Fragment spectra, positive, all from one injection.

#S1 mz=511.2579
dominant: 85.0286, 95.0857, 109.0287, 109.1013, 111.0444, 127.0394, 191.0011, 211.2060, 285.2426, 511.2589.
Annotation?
Likely the lipid SQMG 14:0 (C23H44O11S, [M+H-H2O]+). Eluted at 636 s.
Assigned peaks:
85.0286 C4H5O2+
95.0857 C7H11+
109.0287 C6H5O2+
109.1013 C8H13+
111.0444 C6H7O2+
127.0394 C6H7O3+
191.0011 C6H7O5S+
211.2060 C14H27O+
285.2426 C17H33O3+
511.2589 C23H43O10S+ (precursor)

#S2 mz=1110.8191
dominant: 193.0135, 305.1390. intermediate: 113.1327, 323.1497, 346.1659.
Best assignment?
Tentatively tris(2-methylheptyl) benzene-1,2,4-tricarboxylate, CCCCCC(C)COC(=O)c1ccc(C(=O)OCC(C)CCCCC)c(C(=O)OCC(C)CCCCC)c1 or a related isomer (C33H54O6, [2M+NH4]+). This ion alone may not settle the call. Eluted at 657 s.
Assigned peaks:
113.1327 C8H17+
193.0135 C9H5O5+
305.1390 C17H21O5+
323.1497 C17H23O6+
346.1659 C19H24NO5+

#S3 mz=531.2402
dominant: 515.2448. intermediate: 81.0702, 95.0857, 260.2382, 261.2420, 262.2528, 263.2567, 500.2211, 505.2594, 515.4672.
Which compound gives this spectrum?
Best ion formula, uncertain: C33H31N4O3+. This ion alone may not settle the call. Eluted at 688 s.

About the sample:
Acquired on: Q Exactive
Study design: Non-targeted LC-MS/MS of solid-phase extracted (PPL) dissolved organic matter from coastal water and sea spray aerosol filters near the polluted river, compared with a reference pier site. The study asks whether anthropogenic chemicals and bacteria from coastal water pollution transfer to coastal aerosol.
Sample: run type: blank
Data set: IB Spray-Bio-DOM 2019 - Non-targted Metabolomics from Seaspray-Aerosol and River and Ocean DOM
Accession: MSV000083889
